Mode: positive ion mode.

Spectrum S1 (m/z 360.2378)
81.071 141 C6H9+
83.086 127 C6H11+
85.065 106 C5H9O+
93.070 145 C7H9+
95.086 495 C7H11+
97.065 951 C6H9O+
99.045 713 C5H7O2+
99.081 536 C6H11O+
101.060 542 C5H9O2+
107.086 261 C8H11+
109.065 212 C7H9O+
109.102 331 C8H13+
111.081 441 C7H11O+
113.060 810 C6H9O2+
115.076 217 C6H11O2+
119.086 120 C9H11+
121.101 531
123.081 999
123.117 148 C9H15+
125.096 262 C8H13O+
127.076 845 C7H11O2+
133.102 121 C10H13+
135.117 111 C10H15+
137.096 345
139.075 140 C8H11O2+
139.112 327 C9H15O+
141.091 555 C8H13O2+
149.096 164 C10H13O+
153.091 184 C9H13O2+
157.086 202 C8H13O3+
161.133 135 C12H17+
167.107 241 C10H15O2+
169.086 133 C9H13O3+
179.107 123 C11H15O2+
261.185 114 C17H25O2+ (loss of CH9NO4)
325.201 831 C18H29O5+ (loss of H2O + NH3)
Ion C18H34NO6+, likely [M+NH4]+ of C18H30O6; structure open. tR 437 s.

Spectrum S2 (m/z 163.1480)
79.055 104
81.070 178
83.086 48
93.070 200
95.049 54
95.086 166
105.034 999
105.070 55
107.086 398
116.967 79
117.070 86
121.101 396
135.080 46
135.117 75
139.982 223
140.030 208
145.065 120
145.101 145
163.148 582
Ion formula C12H19+; adduct and structure open. May be an in-source fragment. tR 438 s.

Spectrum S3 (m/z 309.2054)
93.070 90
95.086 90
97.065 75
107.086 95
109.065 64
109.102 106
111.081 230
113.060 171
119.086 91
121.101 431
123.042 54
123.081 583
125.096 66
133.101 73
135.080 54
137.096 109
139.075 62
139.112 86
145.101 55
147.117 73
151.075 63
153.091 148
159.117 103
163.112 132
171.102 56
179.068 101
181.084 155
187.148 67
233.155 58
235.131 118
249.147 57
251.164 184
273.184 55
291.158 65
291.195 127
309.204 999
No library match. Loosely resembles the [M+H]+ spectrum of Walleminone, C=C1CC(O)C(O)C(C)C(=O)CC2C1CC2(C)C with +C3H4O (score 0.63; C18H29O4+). Tentative formulas, best first: C18H29O4+ (score 0.89, explains 81%). Assuming C18H29O4+: peaks explained: 291.195 C18H27O3+, 251.164 C15H23O3+, 233.155 C15H21O2+, 187.148 C14H19+, 171.102 C9H15O3+, 163.112 C11H15O+, 159.117 C12H15+, 153.091 C9H13O2+, 151.075 C9H11O2+, 147.117 C11H15+, 145.101 C11H13+, 139.112 C9H15O+, 139.075 C8H11O2+, 135.080 C9H11O+, 133.101 C10H13+, 125.096 C8H13O+, 119.086 C9H11+, 113.060 C6H9O2+, 111.081 C7H11O+, 109.102 C8H13+, 109.065 C7H9O+, 107.086 C8H11+, 97.065 C6H9O+, 95.086 C7H11+, 93.070 C7H9+. Precursor loses H2O to 291.195. tR 442 s.

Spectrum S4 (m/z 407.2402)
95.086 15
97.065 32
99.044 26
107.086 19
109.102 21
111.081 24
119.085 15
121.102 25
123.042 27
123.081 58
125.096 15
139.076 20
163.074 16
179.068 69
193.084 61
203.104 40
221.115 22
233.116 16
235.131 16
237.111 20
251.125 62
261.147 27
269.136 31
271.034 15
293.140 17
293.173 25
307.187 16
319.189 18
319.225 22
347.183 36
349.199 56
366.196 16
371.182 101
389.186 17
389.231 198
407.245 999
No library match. No formula scored well. Precursor loses H2O to 389.231. Small ions: 139.076 C8H11O2+, 125.096 C8H13O+, 119.085 C9H11+, 111.081 C7H11O+, 109.102 C8H13+, 107.086 C8H11+, 99.044 C5H7O2+, 97.065 C6H9O+, 95.086 C7H11+. tR 442 s.

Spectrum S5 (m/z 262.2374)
88.076 55 C4H10NO+
90.977 144
118.086 26 C5H12NO2+
122.081 65 C4H12NO3+
214.216 353 C13H28NO+ (loss of CH4O2)
262.238 999 C14H32NO3+ precursor
Ion formula probably C14H32NO3+. tR 446 s.
Ranked candidates for C14H32NO3 [M]+: CCCCCCCCCC[N+](O)(CCO)CCO (in silico): 14% | not listed: 86%

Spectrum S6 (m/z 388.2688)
79.055 117 C6H7+
81.070 171 C6H9+
93.070 164 C7H9+
95.086 353 C7H11+
97.065 999 C6H9O+
99.044 305 C5H7O2+
99.081 461 C6H11O+
101.060 290 C5H9O2+
107.086 166 C8H11+
109.065 408 C7H9O+
109.102 239 C8H13+
111.045 115 C6H7O2+
111.081 346 C7H11O+
113.060 488 C6H9O2+
115.076 601 C6H11O2+
119.086 174 C9H11+
121.101 535
123.081 982
125.060 225 C7H9O2+
125.096 239 C8H13O+
127.076 810 C7H11O2+
130.050 156
137.096 288
139.075 158 C8H11O2+
139.112 396 C9H15O+
141.091 272 C8H13O2+
153.091 138 C9H13O2+
161.097 120 C11H13O+
163.112 166 C11H15O+
165.091 126 C10H13O2+
169.086 535 C9H13O3+
185.118 120 C10H17O3+
203.143 116 C14H19O+
267.159 787
325.201 626 C18H29O5+ (loss of C2H9NO)
371.206 289
Ion C20H38NO6+, likely [M+NH4]+ of C20H34O6; structure open. Another ion of the same compound would help confirm this. tR 447 s.

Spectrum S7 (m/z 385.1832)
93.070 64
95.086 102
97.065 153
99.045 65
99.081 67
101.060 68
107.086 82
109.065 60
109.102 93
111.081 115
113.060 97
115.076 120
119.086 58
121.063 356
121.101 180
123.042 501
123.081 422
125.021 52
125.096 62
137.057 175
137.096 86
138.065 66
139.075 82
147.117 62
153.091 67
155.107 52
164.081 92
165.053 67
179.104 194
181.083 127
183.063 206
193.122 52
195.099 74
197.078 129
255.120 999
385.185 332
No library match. Tentative formulas, best first: C17H30NaO8+ (score 0.24, explains 100%). Small ions: 155.107 C9H15O2+, 147.117 C11H15+, 125.096 C8H13O+, 119.086 C9H11+, 115.076 C6H11O2+, 113.060 C6H9O2+, 111.081 C7H11O+, 109.102 C8H13+, 109.065 C7H9O+, 107.086 C8H11+, 101.060 C5H9O2+, 99.081 C6H11O+, 99.045 C5H7O2+, 97.065 C6H9O+, 95.086 C7H11+, 93.070 C7H9+. tR 451 s.

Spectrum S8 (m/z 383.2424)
81.070 69 C6H9+
95.086 97 C7H11+
97.065 128 C6H9O+
99.081 52 C6H11O+
101.060 290 C5H9O2+
107.086 51 C8H11+
109.065 327 C7H9O+
109.102 79 C8H13+
111.044 56 C6H7O2+
111.081 88 C7H11O+
113.060 85 C6H9O2+
115.076 67 C6H11O2+
119.086 81 C9H11+
121.101 591
123.042 93
123.081 999
127.056 97
137.096 70
139.112 185 C9H15O+
141.091 144 C8H13O2+
147.117 46 C11H15+
159.117 52 C12H15+
161.132 50 C12H17+
163.112 86 C11H15O+
167.107 48 C10H15O2+
169.086 963 C9H13O3+
179.105 92
181.084 45
185.133 62 C14H17+
192.139 67
203.142 91 C14H19O+
227.128 97 C12H19O4+
267.159 241 C15H23O4+
295.152 55
325.201 49
383.242 149 C21H35O6+ precursor
Ion C21H35O6+, likely [M+H]+ of C21H34O6; structure open. tR 462 s.

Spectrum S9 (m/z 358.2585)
81.071 41 C6H9+
93.071 48 C7H9+
95.086 128 C7H11+
97.065 410 C6H9O+
99.045 111 C5H7O2+
99.081 40 C6H11O+
101.060 83 C5H9O2+
107.086 59 C8H11+
109.065 106 C7H9O+
109.102 74 C8H13+
111.045 45 C6H7O2+
111.081 193 C7H11O+
113.060 80 C6H9O2+
115.076 112 C6H11O2+
119.086 52 C9H11+
121.101 214
123.081 999
125.097 41 C8H13O+
135.117 45 C10H15+
137.096 154
139.076 133 C8H11O2+
139.112 101 C9H15O+
141.091 90 C8H13O2+
157.086 58 C8H13O3+
159.117 105 C12H15+
163.112 41 C11H15O+
165.091 49 C10H13O2+
169.086 82 C9H13O3+
177.128 61 C12H17O+
181.123 83 C11H17O2+
217.159 44
237.149 174
277.179 69
295.190 180 C17H27O4+ (loss of C2H9NO)
323.185 71
Ion C19H36NO5+, likely [M+NH4]+ of C19H32O5; structure open. tR 464 s.

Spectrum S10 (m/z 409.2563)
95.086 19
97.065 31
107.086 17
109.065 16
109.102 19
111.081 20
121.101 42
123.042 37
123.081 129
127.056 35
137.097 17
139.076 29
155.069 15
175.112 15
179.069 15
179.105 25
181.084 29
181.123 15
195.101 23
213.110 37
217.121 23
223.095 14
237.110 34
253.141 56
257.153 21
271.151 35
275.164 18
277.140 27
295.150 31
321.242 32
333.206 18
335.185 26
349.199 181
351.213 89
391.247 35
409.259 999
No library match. No formula scored well. Precursor loses H2O to 391.247. Small ions: 139.076 C8H11O2+, 111.081 C7H11O+, 109.102 C8H13+, 109.065 C7H9O+, 107.086 C8H11+, 97.065 C6H9O+. tR 467 s.

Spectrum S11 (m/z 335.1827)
81.070 10 C6H9+
95.086 18 C7H11+
97.065 17 C6H9O+
105.070 10 C8H9+
107.085 11 C8H11+
109.102 28 C8H13+
111.081 11 C7H11O+
119.086 12 C9H11+
121.101 24
123.042 27 C5H8NaO2+
123.081 132
137.058 14 C6H10NaO2+
137.096 23
139.075 50 C8H11O2+
147.117 11 C11H15+
157.101 10 C12H13+
159.117 15 C12H15+
161.096 11 C11H13O+
163.073 121 C8H12NaO2+
171.117 11 C13H15+
173.132 12 C13H17+
177.089 10 C9H14NaO2+
179.068 59 C8H12NaO3+
179.106 23 C11H15O2+
181.084 29 C8H14NaO3+
183.063 22 C7H12NaO4+
203.104 62 C11H16NaO2+
217.121 16 C12H18NaO2+
221.115 43 C11H18NaO3+
235.130 16
271.168 12 C16H24NaO2+ (loss of CH2O2 + H2O)
277.141 118 C14H22NaO4+ (loss of C3H6O)
299.201 32
317.173 53 C17H26NaO4+ (loss of H2O)
317.211 17
335.183 999 C17H28NaO5+ precursor
Ion C17H28NaO5+, likely [M+Na]+ of C17H28O5; structure open. tR 467 s.

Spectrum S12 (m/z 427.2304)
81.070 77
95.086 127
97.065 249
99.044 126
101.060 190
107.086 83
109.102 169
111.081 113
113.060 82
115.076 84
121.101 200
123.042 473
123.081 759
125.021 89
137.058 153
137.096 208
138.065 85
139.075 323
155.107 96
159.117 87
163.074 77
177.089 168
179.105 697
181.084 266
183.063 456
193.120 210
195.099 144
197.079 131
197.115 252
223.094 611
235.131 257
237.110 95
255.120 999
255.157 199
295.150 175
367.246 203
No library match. Tentative formulas, best first: C20H36NaO8+ (score 0.18, explains 91%). Small ions: 159.117 C12H15+, 155.107 C9H15O2+, 115.076 C6H11O2+, 113.060 C6H9O2+, 111.081 C7H11O+, 109.102 C8H13+, 101.060 C5H9O2+, 99.044 C5H7O2+, 97.065 C6H9O+, 95.086 C7H11+, 81.070 C6H9+. tR 468 s.

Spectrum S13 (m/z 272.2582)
87.045 179 C4H7O2+
132.102 11 C6H14NO2+
186.222 200 C12H28N+ (loss of C4H6O2)
272.258 999 C16H34NO2+ precursor
[M]+ of C16H34NO2; probably 3-carboxypropyl-decyl-dimethylazanium, CCCCCCCCCC[N+](C)(C)CCCC(=O)O or a near isomer. Class: Fatty Acyls. tR 469 s.
Ranked candidates for C16H34NO2 [M]+: 3-carboxypropyl-decyl-dimethylazanium, CCCCCCCCCC[N+](C)(C)CCCC(=O)O: 76% | not listed: 24%

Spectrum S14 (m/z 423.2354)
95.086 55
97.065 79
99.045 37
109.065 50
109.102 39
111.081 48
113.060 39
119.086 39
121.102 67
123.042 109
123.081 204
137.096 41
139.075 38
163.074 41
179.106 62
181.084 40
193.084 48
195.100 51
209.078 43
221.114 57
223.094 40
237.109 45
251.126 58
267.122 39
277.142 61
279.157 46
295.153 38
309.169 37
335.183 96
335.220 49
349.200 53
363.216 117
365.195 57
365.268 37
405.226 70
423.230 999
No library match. Tentative formulas, best first: C21H36NaO7+ (score 0.45, explains 91%). Precursor loses H2O to 405.226, C2H4O2 to 363.216. Small ions: 119.086 C9H11+, 113.060 C6H9O2+, 111.081 C7H11O+, 109.102 C8H13+, 109.065 C7H9O+, 97.065 C6H9O+, 95.086 C7H11+. tR 472 s.

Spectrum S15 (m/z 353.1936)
80.948 60
90.977 84
95.086 167 C7H11+
97.065 183 C6H9O+
99.044 97 C5H7O2+
101.060 73 C5H9O2+
107.086 90 C8H11+
109.102 170 C8H13+
111.081 73 C7H11O+
119.086 96 C9H11+
121.102 184
123.042 104 C5H8NaO2+
123.081 842
123.117 62 C9H15+
125.096 82 C8H13O+
137.057 276 C6H10NaO2+
137.096 195
139.075 216 C8H11O2+
141.091 58 C8H13O2+
149.133 60 C11H17+
153.091 62 C9H13O2+
159.117 61 C12H15+
163.073 283 C8H12NaO2+
163.111 94 C11H15O+
179.106 91
197.116 128 C9H18NaO3+
203.104 154 C11H16NaO2+
221.115 217 C11H18NaO3+
235.131 544 C12H20NaO3+
261.146 69 C14H22NaO3+ (loss of C3H8O3)
275.162 67 C15H24NaO3+ (loss of C2H6O3)
279.157 709 C14H24NaO4+ (loss of C3H6O2)
293.171 86
295.188 166 C15H28NaO4+ (loss of C2H2O2)
335.218 126
353.193 999 C17H30NaO6+ precursor
Ion formula probably C17H30NaO6+. Another ion of the same compound would help confirm this. tR 472 s.

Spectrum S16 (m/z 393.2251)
95.086 35 C7H11+
97.065 50 C6H9O+
99.045 34 C5H7O2+
101.060 29 C5H9O2+
107.086 40 C8H11+
113.060 45 C6H9O2+
121.101 67
123.042 68 C5H8NaO2+
123.081 229
137.096 39
139.075 46 C8H11O2+
149.023 59 C8H5O3+
150.027 42
151.076 104 C9H11O2+
163.074 31 C8H12NaO2+
165.090 53 C8H14NaO2+
179.068 44 C8H12NaO3+
179.106 71 C9H16NaO2+
189.127 42 C13H17O+
203.104 42 C11H16NaO2+
207.138 102 C13H19O2+
221.115 105 C11H18NaO3+
221.154 51 C14H21O2+
223.094 56 C10H16NaO4+
235.131 29 C12H20NaO3+
237.110 43 C11H18NaO4+
261.146 42 C14H22NaO3+
275.162 61 C15H24NaO3+
279.157 151 C14H24NaO4+
319.190 32 C17H28NaO4+ (loss of C3H6O2)
333.203 51 C18H30NaO4+ (loss of C2H4O2)
335.182 98
335.220 179 C18H32NaO4+ (loss of C2H2O2)
357.205 29
375.214 81
393.224 999 C20H34NaO6+ precursor
Ion C20H34NaO6+, likely [M+Na]+ of C20H34O6; structure open. tR 475 s.

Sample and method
Source given for the study: environmental samples
Instrument: Q Exactive
Method: positive mode
Title: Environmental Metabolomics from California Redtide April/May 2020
